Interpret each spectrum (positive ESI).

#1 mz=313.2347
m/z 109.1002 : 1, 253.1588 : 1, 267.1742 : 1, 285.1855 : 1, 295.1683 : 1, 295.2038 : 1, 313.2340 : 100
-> Best ion formula, uncertain: C16H34NaO4+. This ion alone may not settle the call. It comes off at 9.5 min.

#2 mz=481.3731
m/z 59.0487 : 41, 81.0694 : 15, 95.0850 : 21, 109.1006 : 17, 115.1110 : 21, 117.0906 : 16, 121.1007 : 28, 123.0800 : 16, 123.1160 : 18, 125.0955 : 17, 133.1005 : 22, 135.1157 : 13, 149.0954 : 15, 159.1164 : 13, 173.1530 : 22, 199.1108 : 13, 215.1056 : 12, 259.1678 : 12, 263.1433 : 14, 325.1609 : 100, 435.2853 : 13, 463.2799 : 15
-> Ion C25H53O8+, likely [M+H]+ of C25H52O8; structure open. Class: Organooxygen compounds. A better scan would help confirm this. It comes off at 9.5 min.
Annotated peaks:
- 59.0487 C3H7O+
- 81.0694 C6H9+
- 95.0850 C7H11+
- 109.1006 C8H13+
- 115.1110 C7H15O+
- 117.0906 C6H13O2+
- 121.1007 C9H13+
- 123.0800 C8H11O+
- 123.1160 C9H15+
- 125.0955 C8H13O+
- 133.1005 C10H13+
- 135.1157 C10H15+
- 149.0954 C10H13O+
- 159.1164 C12H15+
- 173.1530 C10H21O2+
- 199.1108 C14H15O+
- 259.1678 C17H23O2+

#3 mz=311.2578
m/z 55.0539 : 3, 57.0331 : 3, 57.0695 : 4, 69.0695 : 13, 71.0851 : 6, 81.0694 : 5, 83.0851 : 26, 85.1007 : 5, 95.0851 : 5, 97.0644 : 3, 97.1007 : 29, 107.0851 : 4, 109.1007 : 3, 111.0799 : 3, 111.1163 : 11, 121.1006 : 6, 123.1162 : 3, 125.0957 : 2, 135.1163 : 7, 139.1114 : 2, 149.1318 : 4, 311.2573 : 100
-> Ion C19H35O3+, likely [M+H-H2O]+ of C19H36O4; structure open. Class: Glycerolipids. It comes off at 9.7 min.
Annotated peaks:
- 55.0539 C4H7+
- 57.0331 C3H5O+
- 57.0695 C4H9+
- 69.0695 C5H9+
- 71.0851 C5H11+
- 81.0694 C6H9+
- 83.0851 C6H11+
- 85.1007 C6H13+
- 95.0851 C7H11+
- 97.0644 C6H9O+
- 97.1007 C7H13+
- 107.0851 C8H11+
- 109.1007 C8H13+
- 111.0799 C7H11O+
- 111.1163 C8H15+
- 121.1006 C9H13+ (loss of C10H22O3)
- 123.1162 C9H15+ (loss of C10H20O3)
- 125.0957 C8H13O+ (loss of C11H22O2)
- 135.1163 C10H15+ (loss of C9H20O3)
- 139.1114 C9H15O+ (loss of C10H20O2)
- 149.1318 C11H17+ (loss of C8H18O3)
- 311.2573 C19H35O3+ precursor

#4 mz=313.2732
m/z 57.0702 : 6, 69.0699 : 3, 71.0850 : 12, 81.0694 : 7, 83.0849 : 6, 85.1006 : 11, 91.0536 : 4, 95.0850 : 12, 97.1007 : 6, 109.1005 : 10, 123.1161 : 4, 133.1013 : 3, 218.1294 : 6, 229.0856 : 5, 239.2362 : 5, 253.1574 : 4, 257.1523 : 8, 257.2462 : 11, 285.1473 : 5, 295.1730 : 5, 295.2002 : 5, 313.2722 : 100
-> A weak lead: MG 16:0, C19H38O4, [M+H-H2O]+. It comes off at 9.7 min.
Annotated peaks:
- 57.0702 C4H9+
- 69.0699 C5H9+
- 71.0850 C5H11+
- 81.0694 C6H9+
- 83.0849 C6H11+
- 85.1006 C6H13+
- 91.0536 C7H7+
- 95.0850 C7H11+
- 97.1007 C7H13+
- 109.1005 C8H13+
- 123.1161 C9H15+ (loss of C10H22O3)
- 133.1013 C10H13+ (loss of C9H24O3)
- 239.2362 C16H31O+ (loss of C3H6O2)
- 257.2462 C16H33O2+ (loss of C3H4O)
- 313.2722 C19H37O3+ precursor

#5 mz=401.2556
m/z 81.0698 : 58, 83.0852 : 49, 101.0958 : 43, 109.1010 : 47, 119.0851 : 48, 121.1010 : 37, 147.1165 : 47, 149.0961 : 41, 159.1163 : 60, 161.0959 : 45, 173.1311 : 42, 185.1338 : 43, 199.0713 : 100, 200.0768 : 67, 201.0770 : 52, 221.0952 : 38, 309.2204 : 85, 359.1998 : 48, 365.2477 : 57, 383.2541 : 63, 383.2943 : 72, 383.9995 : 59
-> Small ions: 173.1311 C13H17+, 159.1163 C12H15+, 147.1165 C11H15+, 121.1010 C9H13+, 119.0851 C9H11+, 109.1010 C8H13+, 101.0958 C6H13O+, 83.0852 C6H11+, 81.0698 C6H9+. Formula: undetermined. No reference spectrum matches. It comes off at 9.6 min.

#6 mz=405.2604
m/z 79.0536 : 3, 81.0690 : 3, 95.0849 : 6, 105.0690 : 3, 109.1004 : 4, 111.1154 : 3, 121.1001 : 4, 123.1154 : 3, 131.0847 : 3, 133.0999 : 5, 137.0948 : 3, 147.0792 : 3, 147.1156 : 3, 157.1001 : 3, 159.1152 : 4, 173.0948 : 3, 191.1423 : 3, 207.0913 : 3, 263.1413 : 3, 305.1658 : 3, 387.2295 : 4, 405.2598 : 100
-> Best ion formula, uncertain: C22H38NaO5+. It comes off at 9.6 min.
Annotated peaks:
- 79.0536 C6H7+
- 81.0690 C6H9+
- 95.0849 C7H11+
- 105.0690 C8H9+
- 109.1004 C8H13+
- 111.1154 C8H15+
- 121.1001 C9H13+
- 123.1154 C9H15+
- 131.0847 C10H11+
- 133.0999 C10H13+
- 137.0948 C9H13O+
- 147.0792 C10H11O+
- 147.1156 C11H15+
- 157.1001 C12H13+
- 159.1152 C12H15+
- 173.0948 C12H13O+
- 191.1423 C13H19O+
- 405.2598 C22H38NaO5+ precursor

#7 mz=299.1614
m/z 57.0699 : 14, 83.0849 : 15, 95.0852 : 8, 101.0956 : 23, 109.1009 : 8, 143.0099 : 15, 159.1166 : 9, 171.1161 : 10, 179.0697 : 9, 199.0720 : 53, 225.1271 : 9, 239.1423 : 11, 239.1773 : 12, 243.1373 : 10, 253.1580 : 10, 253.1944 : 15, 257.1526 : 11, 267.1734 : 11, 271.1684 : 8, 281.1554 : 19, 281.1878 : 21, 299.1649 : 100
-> Ion formula C12H28O6P+; adduct and structure open. A better scan would help confirm this. It comes off at 9.6 min.

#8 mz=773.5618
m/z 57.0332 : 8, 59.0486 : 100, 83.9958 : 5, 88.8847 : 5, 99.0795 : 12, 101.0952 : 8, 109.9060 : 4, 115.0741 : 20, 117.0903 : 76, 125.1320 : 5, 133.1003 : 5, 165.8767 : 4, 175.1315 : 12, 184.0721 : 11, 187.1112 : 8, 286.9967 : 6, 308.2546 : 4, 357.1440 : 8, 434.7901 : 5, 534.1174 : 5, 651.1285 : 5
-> Likely CC(O)COC(C)COC(C)COC(C)COC(C)COC(C)COC(C)COC(C)COC(C)COC(C)COC(C)COC(C)COC(C)CO (C39H80O14, [M+H]+). Class: Organooxygen compounds. It comes off at 9.4 min.
Annotated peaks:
- 57.0332 C3H5O+
- 59.0486 C3H7O+
- 99.0795 C6H11O+
- 101.0952 C6H13O+
- 115.0741 C6H11O2+
- 117.0903 C6H13O2+
- 125.1320 C9H17+
- 133.1003 C10H13+
- 175.1315 C9H19O3+
- 184.0721 C9H12O4+•
- 187.1112 C13H15O+
Candidates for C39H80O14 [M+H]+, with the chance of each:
- CC(O)COC(C)COC(C)COC(C)COC(C)COC(C)COC(C)COC(C)COC(C)COC(C)COC(C)COC(C)COC(C)CO (0.73)
- something else (0.27)

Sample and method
Source given for the study: environmental samples
Mass spectrometer: LTQ Orbitrap Elite
Study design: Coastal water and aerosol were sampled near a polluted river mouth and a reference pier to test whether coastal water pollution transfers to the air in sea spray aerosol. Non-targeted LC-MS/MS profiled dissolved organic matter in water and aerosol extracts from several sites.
This injection: site: Border Field; method: LC-MS/MS positive mode, LTQ Orbitrap Elite; latitude and longitude as deposited: 32.54 N, 117.13 W; extract: PPL solid-phase extraction; material: seawater or river water; setting: surf zone
Dataset: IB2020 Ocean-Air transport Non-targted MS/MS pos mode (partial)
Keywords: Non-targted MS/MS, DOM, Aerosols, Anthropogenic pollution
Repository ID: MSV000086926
